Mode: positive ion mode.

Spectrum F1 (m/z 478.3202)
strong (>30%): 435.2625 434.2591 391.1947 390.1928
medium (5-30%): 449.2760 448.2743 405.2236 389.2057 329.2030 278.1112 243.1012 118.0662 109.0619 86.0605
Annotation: Ion C33H40N3+, likely [M+H]+ of C33H39N3; structure open. Much of the strong signal is not assigned to this ion. RT = 10.0 min

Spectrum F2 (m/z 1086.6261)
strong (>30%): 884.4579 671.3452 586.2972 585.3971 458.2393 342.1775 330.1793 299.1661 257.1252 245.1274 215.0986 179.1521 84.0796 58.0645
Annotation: Low-mass fragments fit 84.0796 C5H10N+, 58.0645 C3H8N+. Often a marker: 84.0796 (lysine or pipecolate immonium); isomers are possible. RT = 10.4 min

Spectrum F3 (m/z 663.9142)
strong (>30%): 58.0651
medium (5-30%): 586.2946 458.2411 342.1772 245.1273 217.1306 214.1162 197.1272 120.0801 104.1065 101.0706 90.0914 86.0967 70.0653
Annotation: Low-mass fragments fit 120.0801 C8H10N+, 104.1065 C5H14NO+, 101.0706 C4H9N2O+, 90.0914 C4H12NO+, 86.0967 C5H12N+, 70.0653 C4H8N+, 58.0651 C3H8N+. Often a marker: 86.0967 (leucine or isoleucine immonium); isomers are possible. RT = 10.4 min

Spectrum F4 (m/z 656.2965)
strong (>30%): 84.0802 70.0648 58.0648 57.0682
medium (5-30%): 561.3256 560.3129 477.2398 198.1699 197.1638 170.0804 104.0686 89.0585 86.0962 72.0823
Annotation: Low-mass fragments fit 86.0962 C5H12N+, 84.0802 C5H10N+, 70.0648 C4H8N+, 58.0648 C3H8N+. Often a marker: 86.0962 (leucine or isoleucine immonium), 84.0802 (lysine or pipecolate immonium), 70.0648 (proline immonium); isomers are possible. RT = 10.5 min

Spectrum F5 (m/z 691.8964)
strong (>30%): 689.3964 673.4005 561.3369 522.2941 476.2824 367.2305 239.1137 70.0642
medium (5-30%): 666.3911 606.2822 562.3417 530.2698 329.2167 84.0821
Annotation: Low-mass fragments fit 70.0642 C4H8N+. Often a marker: 70.0642 (proline immonium); isomers are possible. RT = 10.8 min

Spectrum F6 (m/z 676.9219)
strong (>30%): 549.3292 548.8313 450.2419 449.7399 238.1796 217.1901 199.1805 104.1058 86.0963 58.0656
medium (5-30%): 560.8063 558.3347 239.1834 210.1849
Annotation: Low-mass fragments fit 86.0963 C5H12N+, 58.0656 C3H8N+. Often a marker: 86.0963 (leucine or isoleucine immonium); isomers are possible. RT = 10.9 min

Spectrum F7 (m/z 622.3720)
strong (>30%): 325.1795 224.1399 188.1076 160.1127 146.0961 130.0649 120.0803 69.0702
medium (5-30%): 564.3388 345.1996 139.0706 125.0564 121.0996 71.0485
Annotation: Low-mass fragments fit 160.1127 C11H14N+, 146.0961 C10H12N+, 130.0649 C9H8N+, 120.0803 C8H10N+, 69.0702 C5H9+. Often a marker: 130.0649 (indole methylene), 120.0803 (phenylalanine immonium); isomers are possible. RT = 10.9 min

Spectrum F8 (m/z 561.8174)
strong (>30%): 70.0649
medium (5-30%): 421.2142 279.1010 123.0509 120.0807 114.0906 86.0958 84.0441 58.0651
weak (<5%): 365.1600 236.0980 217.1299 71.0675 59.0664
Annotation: Low-mass fragments fit 120.0807 C8H10N+, 86.0958 C5H12N+, 84.0441 C4H6NO+, 70.0649 C4H8N+, 58.0651 C3H8N+. Often a marker: 84.0441 (glutamate or glutamine fragment), 70.0649 (proline immonium); isomers are possible. RT = 10.9 min

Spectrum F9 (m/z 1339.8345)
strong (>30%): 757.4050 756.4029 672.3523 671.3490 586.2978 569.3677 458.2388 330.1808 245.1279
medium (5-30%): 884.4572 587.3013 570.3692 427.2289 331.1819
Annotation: Ion formula probably C66H111N14O15+. Much of the strong signal is not assigned to this ion. RT = 10.9 min

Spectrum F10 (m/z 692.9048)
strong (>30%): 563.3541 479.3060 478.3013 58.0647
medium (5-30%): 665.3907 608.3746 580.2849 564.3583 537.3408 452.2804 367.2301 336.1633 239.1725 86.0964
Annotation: Low-mass fragments fit 86.0964 C5H12N+, 58.0647 C3H8N+. Often a marker: 86.0964 (leucine or isoleucine immonium); isomers are possible. RT = 11.1 min

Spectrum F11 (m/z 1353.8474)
strong (>30%): 1353.8405 [C67H113N14O15+ (precursor)] 1251.7477 [C61H99N14O14+] 1250.7484 [C62H100N13O14+] 1115.6539 1114.6533 1010.6063 1009.6040 924.5577 770.4053 583.3859 472.2535 344.1941
medium (5-30%): 1012.6179 898.4762
Annotation: Ion formula probably C67H113N14O15+. Confidence 0.81. RT = 11.2 min.
Ranked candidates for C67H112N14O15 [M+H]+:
  CCCCCCCCCC(=O)NC(C)(C)C(=O)N1CC(C)CC1C(=O)NC(Cc1ccccc1)C(=O)NC(C)(C)C(=O)NC(CCC(N)=O)C(=O)NC(CCC(N)=O)C(=O)NC(C)(C)C(=O)NC(C)(C)C(=O)NC(CCC(N)=O)C(=O)NC(CC(C)C)C(=O)NC(CO)C(C)C, p=0.13
  not listed, p=0.87

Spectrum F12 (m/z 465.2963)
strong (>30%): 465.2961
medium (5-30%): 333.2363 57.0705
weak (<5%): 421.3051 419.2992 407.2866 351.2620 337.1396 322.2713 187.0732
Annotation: Losses from the precursor: CO2 to 421.3051. Low-mass fragments fit 57.0705 C4H9+. RT = 11.3 min

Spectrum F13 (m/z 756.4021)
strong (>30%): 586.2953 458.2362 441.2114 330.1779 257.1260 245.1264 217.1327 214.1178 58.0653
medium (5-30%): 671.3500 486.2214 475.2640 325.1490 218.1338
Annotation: Low-mass fragments fit 58.0653 C3H8N+. RT = 11.4 min

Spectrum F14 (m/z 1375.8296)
strong (>30%): 1375.8287 [C67H112N14NaO15+ (precursor)]
weak (<5%): 1125.4478 1115.6531 879.4976 878.4995 834.4854 747.4066 679.3400 609.3579 580.2889 492.3088 452.2754 232.1440 [C13H18N3O+] 159.0738
Annotation: Ion formula probably C67H112N14NaO15+. Another ion of the same compound would help confirm this. Confidence 0.76. RT = 11.4 min

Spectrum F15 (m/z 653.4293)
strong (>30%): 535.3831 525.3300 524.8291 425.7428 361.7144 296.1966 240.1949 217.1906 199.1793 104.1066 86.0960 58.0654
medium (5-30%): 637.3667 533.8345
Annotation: Low-mass fragments fit 104.1066 C5H14NO+, 86.0960 C5H12N+, 58.0654 C3H8N+. Often a marker: 104.1066 (choline), 86.0960 (leucine or isoleucine immonium); isomers are possible. RT = 11.5 min

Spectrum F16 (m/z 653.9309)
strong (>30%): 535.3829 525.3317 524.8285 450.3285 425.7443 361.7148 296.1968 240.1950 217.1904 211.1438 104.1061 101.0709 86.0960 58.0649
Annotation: Low-mass fragments fit 104.1061 C5H14NO+, 101.0709 C4H9N2O+, 86.0960 C5H12N+, 58.0649 C3H8N+. Often a marker: 104.1061 (choline), 86.0960 (leucine or isoleucine immonium); isomers are possible. RT = 11.5 min

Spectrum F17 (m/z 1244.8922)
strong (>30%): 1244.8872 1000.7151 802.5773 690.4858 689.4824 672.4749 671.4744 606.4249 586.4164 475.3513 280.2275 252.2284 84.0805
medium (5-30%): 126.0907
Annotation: Ion formula probably C65H118N11O12+. RT = 11.7 min

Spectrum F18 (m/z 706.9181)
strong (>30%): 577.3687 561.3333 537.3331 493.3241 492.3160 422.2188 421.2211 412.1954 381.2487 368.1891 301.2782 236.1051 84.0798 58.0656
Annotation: Low-mass fragments fit 84.0798 C5H10N+, 58.0656 C3H8N+. Often a marker: 84.0798 (lysine or pipecolate immonium); isomers are possible. RT = 11.7 min

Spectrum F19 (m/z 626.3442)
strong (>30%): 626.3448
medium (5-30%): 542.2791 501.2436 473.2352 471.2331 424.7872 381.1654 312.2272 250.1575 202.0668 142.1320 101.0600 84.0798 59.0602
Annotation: Low-mass fragments fit 101.0600 C5H9O2+, 84.0798 C5H10N+, 59.0602 C2H7N2+. Often a marker: 84.0798 (lysine or pipecolate immonium); isomers are possible. RT = 11.7 min

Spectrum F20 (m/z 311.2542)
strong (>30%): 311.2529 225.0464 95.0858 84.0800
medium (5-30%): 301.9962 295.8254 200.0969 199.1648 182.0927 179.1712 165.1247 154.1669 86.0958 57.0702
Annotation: Low-mass fragments fit 95.0858 C7H11+, 86.0958 C5H12N+, 84.0800 C5H10N+, 57.0702 C4H9+. Often a marker: 86.0958 (leucine or isoleucine immonium), 84.0800 (lysine or pipecolate immonium); isomers are possible. RT = 11.8 min

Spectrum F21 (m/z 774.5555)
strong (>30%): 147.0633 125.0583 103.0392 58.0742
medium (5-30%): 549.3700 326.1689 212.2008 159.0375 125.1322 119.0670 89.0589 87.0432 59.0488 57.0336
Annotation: Low-mass fragments fit 125.1322 C9H17+, 103.0392 C4H7O3+, 89.0589 C4H9O2+, 87.0432 C4H7O2+, 59.0488 C3H7O+, 57.0336 C3H5O+. Often a marker: 89.0589 (polyethylene glycol unit); isomers are possible. RT = 11.9 min

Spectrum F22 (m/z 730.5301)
strong (>30%): 323.3031 161.1136 103.0380 [C4H7O3+] 99.1163 [C7H15+] 89.0597 [C4H9O2+] 87.0435 [C4H7O2+] 85.1004 [C6H13+] 71.0854 [C5H11+] 69.0348
medium (5-30%): 449.0507 341.2189 [C18H31NO5+•] 101.0595 [C5H9O2+] 90.0622 55.0532 [C4H7+]
Annotation: Ion formula probably C36H76NO13+. Confidence 0.78. RT = 11.9 min

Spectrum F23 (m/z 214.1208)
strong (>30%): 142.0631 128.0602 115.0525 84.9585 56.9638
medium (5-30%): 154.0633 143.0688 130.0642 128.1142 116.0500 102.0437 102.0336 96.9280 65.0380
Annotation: Ion formula probably C14H16NO+. A better scan would help confirm this. Much of the strong signal is not assigned to this ion. RT = 12.0 min

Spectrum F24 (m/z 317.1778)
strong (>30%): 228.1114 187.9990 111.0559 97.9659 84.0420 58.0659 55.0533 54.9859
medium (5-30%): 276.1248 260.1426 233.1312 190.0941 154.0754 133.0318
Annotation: Low-mass fragments fit 111.0559 C5H7N2O+, 58.0659 C3H8N+, 55.0533 C4H7+. RT = 12.1 min

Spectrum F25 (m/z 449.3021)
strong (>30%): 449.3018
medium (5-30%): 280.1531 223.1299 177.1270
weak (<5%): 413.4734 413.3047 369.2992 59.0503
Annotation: Formula candidates: C25H41N2O5+ 0.12. RT = 12.3 min

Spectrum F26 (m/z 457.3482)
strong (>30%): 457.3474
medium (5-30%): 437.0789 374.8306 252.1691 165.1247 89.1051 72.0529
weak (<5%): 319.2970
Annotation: Composition C24H50NaO6+; not identified further. Another ion of the same compound would help confirm this. RT = 12.7 min

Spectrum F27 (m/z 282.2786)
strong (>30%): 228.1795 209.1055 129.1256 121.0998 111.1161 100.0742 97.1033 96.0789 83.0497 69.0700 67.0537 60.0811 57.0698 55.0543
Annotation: Composition C18H36NO+; not identified further. Much of the strong signal is not assigned to this ion. RT = 12.8 min

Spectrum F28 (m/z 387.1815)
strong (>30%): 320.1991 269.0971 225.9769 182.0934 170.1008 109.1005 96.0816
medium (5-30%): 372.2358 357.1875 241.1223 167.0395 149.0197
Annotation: Losses from the precursor: C6H10O4 to 241.1223. Low-mass fragments fit 109.1005 C8H13+, 96.0816 C6H10N+. RT = 13.0 min

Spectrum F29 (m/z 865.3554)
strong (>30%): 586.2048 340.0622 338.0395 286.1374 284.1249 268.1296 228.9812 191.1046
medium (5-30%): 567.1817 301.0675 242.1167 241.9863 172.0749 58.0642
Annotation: Low-mass fragments fit 58.0642 C3H8N+. RT = 13.2 min

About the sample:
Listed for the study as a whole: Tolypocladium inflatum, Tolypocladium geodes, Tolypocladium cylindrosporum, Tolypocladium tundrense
Instrument: 6545 Q-TOF LC/MS
Study design: Prefractions and HPLC fractions from four Tolypocladium fungal species were analysed by LC-MS and molecular networking to find peptaibols and related peptides such as tolypocladamide. The runs include methanol blanks and successive fractionation steps of T. inflatum.
Preparation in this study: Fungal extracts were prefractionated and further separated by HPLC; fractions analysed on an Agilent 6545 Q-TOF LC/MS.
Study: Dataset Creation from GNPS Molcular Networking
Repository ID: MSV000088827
